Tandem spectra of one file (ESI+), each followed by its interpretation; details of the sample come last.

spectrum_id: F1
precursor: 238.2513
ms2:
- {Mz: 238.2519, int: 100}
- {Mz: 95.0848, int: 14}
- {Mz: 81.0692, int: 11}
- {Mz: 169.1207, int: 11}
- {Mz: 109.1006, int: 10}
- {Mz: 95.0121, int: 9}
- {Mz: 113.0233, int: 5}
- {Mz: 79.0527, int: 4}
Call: Ion formula C16H32N+; adduct and structure open. A better scan would help confirm this. Estimated probability 0.98. Elutes at 10.4 min.
Peak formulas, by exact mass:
238.2519 = C16H32N+ (precursor)
109.1006 = C8H13+
95.0848 = C7H11+
81.0692 = C6H9+

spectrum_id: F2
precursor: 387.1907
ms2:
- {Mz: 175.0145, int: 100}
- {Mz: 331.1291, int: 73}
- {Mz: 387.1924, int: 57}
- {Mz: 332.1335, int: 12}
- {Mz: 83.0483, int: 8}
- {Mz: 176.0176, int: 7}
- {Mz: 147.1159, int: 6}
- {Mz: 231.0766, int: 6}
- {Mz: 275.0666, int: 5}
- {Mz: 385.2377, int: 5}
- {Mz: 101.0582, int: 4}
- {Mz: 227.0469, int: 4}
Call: Tentative composition C19H32O6P+. Estimated probability 0.66. Elutes at 10.0 min.
Peak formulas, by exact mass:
387.1924 = C19H32O6P+ (precursor)
331.1291 = C15H24O6P+ (loss of C4H8)
275.0666 = C11H16O6P+
231.0766 = C10H16O4P+
175.0145 = C6H8O4P+
147.1159 = C11H15+
101.0582 = C5H9O2+
83.0483 = C5H7O+
Ranked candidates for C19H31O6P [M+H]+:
CC(C)(C)c1ccc(OP2(=O)OCC(CO)(CO)CO2)c(C(C)(C)C)c1 (in silico) 0.18
not listed 0.82

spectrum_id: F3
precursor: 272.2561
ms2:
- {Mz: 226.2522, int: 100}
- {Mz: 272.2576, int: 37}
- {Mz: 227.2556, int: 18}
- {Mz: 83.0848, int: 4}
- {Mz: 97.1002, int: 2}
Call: Tentatively 2-aminohexadecanoic acid, CCCCCCCCCCCCCCC(N)C(=O)O or a related isomer (C16H33NO2, [M+H]+). Likely class: Carboxylic acids and derivatives. Estimated probability 0.53. Elutes at 10.5 min.
Peak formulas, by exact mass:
272.2576 = C16H34NO2+ (precursor)
226.2522 = C15H32N+ (loss of CH2O2)
83.0848 = C6H11+
Ranked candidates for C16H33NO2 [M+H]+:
2-aminohexadecanoic acid, CCCCCCCCCCCCCCC(N)C(=O)O 0.53
not listed 0.47

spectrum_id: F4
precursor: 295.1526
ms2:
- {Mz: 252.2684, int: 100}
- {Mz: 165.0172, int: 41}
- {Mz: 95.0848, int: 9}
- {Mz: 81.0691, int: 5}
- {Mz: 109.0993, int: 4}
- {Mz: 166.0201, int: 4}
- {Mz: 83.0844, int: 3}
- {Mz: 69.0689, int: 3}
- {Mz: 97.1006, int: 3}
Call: Ion C16H23O5+, likely [M+H]+ of C16H22O5; structure open. Some main peaks are unassigned, so the spectrum may be mixed. Elutes at 11.0 min.

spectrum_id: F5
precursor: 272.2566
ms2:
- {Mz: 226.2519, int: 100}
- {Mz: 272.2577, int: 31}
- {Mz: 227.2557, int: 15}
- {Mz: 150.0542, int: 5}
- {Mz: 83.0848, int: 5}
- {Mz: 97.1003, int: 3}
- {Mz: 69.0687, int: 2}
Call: Tentatively 2-aminohexadecanoic acid, CCCCCCCCCCCCCCC(N)C(=O)O or a related isomer (C16H33NO2, [M+H]+). Likely class: Carboxylic acids and derivatives. Estimated probability 0.53. Elutes at 10.7 min.
Peak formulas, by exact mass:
272.2577 = C16H34NO2+ (precursor)
226.2519 = C15H32N+ (loss of CH2O2)
83.0848 = C6H11+
Ranked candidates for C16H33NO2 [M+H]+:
2-aminohexadecanoic acid, CCCCCCCCCCCCCCC(N)C(=O)O 0.53
not listed 0.47

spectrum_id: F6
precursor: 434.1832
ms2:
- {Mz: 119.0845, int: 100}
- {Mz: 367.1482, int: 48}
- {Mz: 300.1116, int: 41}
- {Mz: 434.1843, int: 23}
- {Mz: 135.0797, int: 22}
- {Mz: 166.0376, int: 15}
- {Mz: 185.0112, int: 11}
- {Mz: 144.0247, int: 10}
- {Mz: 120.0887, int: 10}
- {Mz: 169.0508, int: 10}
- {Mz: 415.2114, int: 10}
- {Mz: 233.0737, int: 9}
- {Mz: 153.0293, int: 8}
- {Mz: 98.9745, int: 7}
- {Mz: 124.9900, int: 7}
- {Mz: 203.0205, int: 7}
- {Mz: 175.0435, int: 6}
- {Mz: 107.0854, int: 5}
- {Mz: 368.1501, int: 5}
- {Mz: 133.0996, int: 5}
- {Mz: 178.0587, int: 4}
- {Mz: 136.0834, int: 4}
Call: Fragments with one fitting formula: 119.0845 C9H11+, 107.0854 C8H11+. Elutes at 10.1 min.

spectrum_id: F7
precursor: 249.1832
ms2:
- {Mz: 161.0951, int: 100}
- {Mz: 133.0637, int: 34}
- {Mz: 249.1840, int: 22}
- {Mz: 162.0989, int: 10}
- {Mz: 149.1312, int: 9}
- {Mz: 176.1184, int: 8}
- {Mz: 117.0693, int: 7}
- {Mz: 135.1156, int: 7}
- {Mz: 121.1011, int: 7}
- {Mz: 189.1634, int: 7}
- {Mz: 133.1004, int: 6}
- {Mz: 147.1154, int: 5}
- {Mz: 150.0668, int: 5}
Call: Ion C16H25O2+, likely [M+H]+ of C16H24O2; structure open. Estimated probability 0.87. Elutes at 11.3 min.
Peak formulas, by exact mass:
249.1840 = C16H25O2+ (precursor)
189.1634 = C14H21+ (loss of C2H4O2)
161.0951 = C11H13O+ (loss of C5H12O)
149.1312 = C11H17+
147.1154 = C11H15+
135.1156 = C10H15+
133.1004 = C10H13+
133.0637 = C9H9O+
121.1011 = C9H13+
117.0693 = C9H9+

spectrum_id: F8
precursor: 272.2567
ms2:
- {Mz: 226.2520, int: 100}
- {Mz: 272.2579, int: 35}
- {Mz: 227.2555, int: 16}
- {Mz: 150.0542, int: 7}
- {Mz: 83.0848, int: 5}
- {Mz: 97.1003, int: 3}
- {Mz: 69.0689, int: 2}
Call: Tentatively 2-aminohexadecanoic acid, CCCCCCCCCCCCCCC(N)C(=O)O or a related isomer (C16H33NO2, [M+H]+). Likely class: Carboxylic acids and derivatives. Estimated probability 0.53. Elutes at 10.7 min.
Peak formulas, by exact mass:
272.2579 = C16H34NO2+ (precursor)
226.2520 = C15H32N+ (loss of CH2O2)
83.0848 = C6H11+
Ranked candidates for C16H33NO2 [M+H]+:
2-aminohexadecanoic acid, CCCCCCCCCCCCCCC(N)C(=O)O 0.53
not listed 0.47

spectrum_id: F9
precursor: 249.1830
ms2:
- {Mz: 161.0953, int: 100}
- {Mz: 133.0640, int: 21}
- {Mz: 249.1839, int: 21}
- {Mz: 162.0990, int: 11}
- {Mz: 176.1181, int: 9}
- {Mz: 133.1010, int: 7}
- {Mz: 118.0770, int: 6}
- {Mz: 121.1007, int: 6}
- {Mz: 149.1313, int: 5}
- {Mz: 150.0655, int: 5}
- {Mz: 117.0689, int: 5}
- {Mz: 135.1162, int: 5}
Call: Ion C16H25O2+, likely [M+H]+ of C16H24O2; structure open. Estimated probability 0.89. Elutes at 11.3 min.
Peak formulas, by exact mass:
249.1839 = C16H25O2+ (precursor)
161.0953 = C11H13O+ (loss of C5H12O)
149.1313 = C11H17+
135.1162 = C10H15+
133.1010 = C10H13+
133.0640 = C9H9O+
121.1007 = C9H13+
117.0689 = C9H9+

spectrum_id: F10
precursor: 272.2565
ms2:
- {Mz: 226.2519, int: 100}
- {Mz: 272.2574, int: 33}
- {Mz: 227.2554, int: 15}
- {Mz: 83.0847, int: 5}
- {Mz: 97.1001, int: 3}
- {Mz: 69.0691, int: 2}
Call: Tentatively 2-aminohexadecanoic acid, CCCCCCCCCCCCCCC(N)C(=O)O or a related isomer (C16H33NO2, [M+H]+). Likely class: Carboxylic acids and derivatives. Estimated probability 0.53. Elutes at 10.5 min.
Peak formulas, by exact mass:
272.2574 = C16H34NO2+ (precursor)
226.2519 = C15H32N+ (loss of CH2O2)
83.0847 = C6H11+
Ranked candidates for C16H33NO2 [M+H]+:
2-aminohexadecanoic acid, CCCCCCCCCCCCCCC(N)C(=O)O 0.53
not listed 0.47

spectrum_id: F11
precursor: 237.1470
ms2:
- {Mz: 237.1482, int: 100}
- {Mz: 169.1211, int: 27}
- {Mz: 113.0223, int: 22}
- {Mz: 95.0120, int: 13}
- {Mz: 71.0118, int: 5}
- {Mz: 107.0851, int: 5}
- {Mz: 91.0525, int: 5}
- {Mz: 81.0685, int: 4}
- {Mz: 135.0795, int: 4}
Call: Ion C14H21O3+, likely [M+H]+ of C14H20O3; structure open. Estimated probability 0.74. Elutes at 10.3 min.
Peak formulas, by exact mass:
237.1482 = C14H21O3+ (precursor)
169.1211 = C10H17O2+ (loss of C4H4O)
135.0795 = C9H11O+
113.0223 = C5H5O3+
107.0851 = C8H11+
95.0120 = C5H3O2+
81.0685 = C6H9+
71.0118 = C3H3O2+
Ranked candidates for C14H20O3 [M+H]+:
1-(furan-2-yl)decane-1,3-dione, CCCCCCCC(=O)CC(=O)c1ccco1 0.18
1-(furan-3-yl)decane-1,3-dione, CCCCCCCC(=O)CC(=O)c1ccoc1 0.05
not listed 0.77

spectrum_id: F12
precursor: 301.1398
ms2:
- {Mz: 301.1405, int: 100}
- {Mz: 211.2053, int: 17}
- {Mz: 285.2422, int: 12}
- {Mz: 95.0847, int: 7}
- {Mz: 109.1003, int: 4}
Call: Tentative composition C16H22NaO4+. A better scan would help confirm this. Elutes at 13.1 min.

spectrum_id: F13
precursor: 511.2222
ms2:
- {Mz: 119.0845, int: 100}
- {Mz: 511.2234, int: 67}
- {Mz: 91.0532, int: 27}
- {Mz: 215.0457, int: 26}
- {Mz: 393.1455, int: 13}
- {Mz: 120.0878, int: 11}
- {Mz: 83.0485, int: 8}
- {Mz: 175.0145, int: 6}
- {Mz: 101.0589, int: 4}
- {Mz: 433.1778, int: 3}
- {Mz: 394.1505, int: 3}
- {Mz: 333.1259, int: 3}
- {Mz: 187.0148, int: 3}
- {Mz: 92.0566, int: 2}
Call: Tentative composition C29H36O6P+. Estimated probability 0.78. Elutes at 11.6 min.
Peak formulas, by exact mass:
511.2234 = C29H36O6P+ (precursor)
215.0457 = C9H12O4P+
175.0145 = C6H8O4P+
119.0845 = C9H11+
91.0532 = C7H7+
83.0485 = C5H7O+
Ranked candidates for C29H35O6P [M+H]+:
CC(C)(c1ccccc1)c1ccc(OP2(=O)OCC(CO)(CO)CO2)c(C(C)(C)c2ccccc2)c1 (in silico) 0.10
not listed 0.90

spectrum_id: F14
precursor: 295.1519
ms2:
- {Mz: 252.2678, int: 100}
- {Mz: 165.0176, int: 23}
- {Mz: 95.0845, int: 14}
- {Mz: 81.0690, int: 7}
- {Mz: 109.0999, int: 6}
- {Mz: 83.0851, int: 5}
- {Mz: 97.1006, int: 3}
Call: Ion C16H23O5+, likely [M+H]+ of C16H22O5; structure open. Some main peaks are unassigned, so the spectrum may be mixed. Elutes at 11.0 min.

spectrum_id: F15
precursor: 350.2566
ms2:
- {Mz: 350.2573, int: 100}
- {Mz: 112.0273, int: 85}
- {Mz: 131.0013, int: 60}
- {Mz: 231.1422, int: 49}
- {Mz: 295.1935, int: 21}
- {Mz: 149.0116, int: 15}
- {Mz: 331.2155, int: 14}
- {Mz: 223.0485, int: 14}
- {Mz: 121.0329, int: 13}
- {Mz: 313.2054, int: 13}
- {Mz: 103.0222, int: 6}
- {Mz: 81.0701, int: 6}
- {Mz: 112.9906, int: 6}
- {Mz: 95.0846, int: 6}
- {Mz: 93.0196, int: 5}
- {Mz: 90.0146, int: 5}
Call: Fragments with one fitting formula: 95.0846 C7H11+, 81.0701 C6H9+. Elutes at 14.4 min.

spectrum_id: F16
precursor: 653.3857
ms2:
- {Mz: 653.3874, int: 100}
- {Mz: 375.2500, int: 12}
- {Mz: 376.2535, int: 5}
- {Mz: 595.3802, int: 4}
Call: Tentative composition C32H59O13+. The selected precursor is its M+2 isotope peak. Elutes at 12.8 min.

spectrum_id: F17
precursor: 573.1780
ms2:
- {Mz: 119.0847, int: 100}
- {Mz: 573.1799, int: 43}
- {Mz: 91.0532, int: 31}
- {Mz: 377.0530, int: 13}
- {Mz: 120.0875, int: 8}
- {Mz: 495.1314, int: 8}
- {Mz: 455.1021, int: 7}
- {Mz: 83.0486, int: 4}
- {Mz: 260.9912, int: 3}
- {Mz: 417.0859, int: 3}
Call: Fragments with one fitting formula: 119.0847 C9H11+, 91.0532 C7H7+. Often a marker: 91.0532 (benzyl or tropylium); isomers are possible. Elutes at 10.3 min.

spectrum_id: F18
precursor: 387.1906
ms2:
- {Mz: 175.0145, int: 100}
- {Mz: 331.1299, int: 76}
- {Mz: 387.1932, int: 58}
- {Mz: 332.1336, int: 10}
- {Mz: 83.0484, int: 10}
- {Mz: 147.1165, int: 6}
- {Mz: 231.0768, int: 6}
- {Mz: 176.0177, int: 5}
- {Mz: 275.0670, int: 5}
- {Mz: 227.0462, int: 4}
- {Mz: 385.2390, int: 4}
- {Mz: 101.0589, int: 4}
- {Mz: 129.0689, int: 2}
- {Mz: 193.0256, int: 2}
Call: Tentative composition C19H32O6P+. Estimated probability 0.66. Elutes at 10.0 min.
Peak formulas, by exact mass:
387.1932 = C19H32O6P+ (precursor)
331.1299 = C15H24O6P+ (loss of C4H8)
275.0670 = C11H16O6P+
231.0768 = C10H16O4P+
227.0462 = C10H12O4P+
175.0145 = C6H8O4P+
147.1165 = C11H15+
83.0484 = C5H7O+
Ranked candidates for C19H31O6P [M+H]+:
CC(C)(C)c1ccc(OP2(=O)OCC(CO)(CO)CO2)c(C(C)(C)C)c1 (in silico) 0.18
not listed 0.82

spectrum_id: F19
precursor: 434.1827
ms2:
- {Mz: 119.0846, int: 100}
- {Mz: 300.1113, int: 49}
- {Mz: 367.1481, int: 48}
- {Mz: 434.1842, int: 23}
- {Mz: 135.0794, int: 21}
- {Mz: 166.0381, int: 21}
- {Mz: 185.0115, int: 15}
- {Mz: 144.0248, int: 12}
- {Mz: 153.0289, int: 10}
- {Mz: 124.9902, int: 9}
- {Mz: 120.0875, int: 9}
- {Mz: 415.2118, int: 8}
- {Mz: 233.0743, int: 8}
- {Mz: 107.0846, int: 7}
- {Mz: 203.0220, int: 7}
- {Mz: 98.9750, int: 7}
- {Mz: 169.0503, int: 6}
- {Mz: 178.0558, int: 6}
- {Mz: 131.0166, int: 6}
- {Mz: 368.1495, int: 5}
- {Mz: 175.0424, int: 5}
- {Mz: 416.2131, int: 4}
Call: Fragments with one fitting formula: 119.0846 C9H11+, 107.0846 C8H11+. Elutes at 10.2 min.

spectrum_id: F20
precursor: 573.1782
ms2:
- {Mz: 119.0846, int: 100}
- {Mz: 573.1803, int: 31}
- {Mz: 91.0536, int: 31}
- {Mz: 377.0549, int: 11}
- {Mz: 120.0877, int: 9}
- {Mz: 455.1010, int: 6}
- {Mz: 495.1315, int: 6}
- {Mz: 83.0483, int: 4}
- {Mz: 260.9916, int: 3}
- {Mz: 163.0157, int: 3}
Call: Fragments with one fitting formula: 119.0846 C9H11+, 91.0536 C7H7+. Often a marker: 91.0536 (benzyl or tropylium); isomers are possible. Elutes at 10.3 min.

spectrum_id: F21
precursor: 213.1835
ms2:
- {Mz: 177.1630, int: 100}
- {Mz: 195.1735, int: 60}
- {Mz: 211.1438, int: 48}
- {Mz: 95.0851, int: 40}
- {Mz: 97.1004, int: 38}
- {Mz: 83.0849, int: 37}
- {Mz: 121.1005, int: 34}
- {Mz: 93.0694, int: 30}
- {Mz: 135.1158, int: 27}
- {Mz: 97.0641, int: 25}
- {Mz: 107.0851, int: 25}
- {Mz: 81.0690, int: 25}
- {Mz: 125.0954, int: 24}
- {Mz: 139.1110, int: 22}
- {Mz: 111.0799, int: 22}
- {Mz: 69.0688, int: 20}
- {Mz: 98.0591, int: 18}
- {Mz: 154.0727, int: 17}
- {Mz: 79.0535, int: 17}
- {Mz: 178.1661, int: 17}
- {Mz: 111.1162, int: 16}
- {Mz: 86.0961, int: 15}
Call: Mass differences fit H2O to 195.1735, 2 H2O to 177.1630. Fragments with one fitting formula: 111.1162 C8H15+, 97.1004 C7H13+, 95.0851 C7H11+, 83.0849 C6H11+, 81.0690 C6H9+, 69.0688 C5H9+. Elutes at 12.4 min.

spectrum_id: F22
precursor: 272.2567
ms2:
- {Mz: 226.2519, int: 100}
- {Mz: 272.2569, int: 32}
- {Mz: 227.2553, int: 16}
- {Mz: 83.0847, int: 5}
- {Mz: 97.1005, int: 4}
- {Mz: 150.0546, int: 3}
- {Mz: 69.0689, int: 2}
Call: Tentatively 2-aminohexadecanoic acid, CCCCCCCCCCCCCCC(N)C(=O)O or a related isomer (C16H33NO2, [M+H]+). Likely class: Carboxylic acids and derivatives. Estimated probability 0.53. Elutes at 10.8 min.
Peak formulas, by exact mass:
272.2569 = C16H34NO2+ (precursor)
226.2519 = C15H32N+ (loss of CH2O2)
83.0847 = C6H11+
Ranked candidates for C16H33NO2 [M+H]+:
2-aminohexadecanoic acid, CCCCCCCCCCCCCCC(N)C(=O)O 0.53
not listed 0.47

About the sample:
Organism: Burkholderia
Acquired on: impact
Preparation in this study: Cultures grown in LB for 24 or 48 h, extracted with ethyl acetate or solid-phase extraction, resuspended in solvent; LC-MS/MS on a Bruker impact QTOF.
Extract: ethyl acetate
Time: 48 h
Medium: LB
Strain: Burkholderia multivorans ATCC 17616
Title: Burkholderia trimethoprim LB
Tags: Burkholderia, Trimethoprim
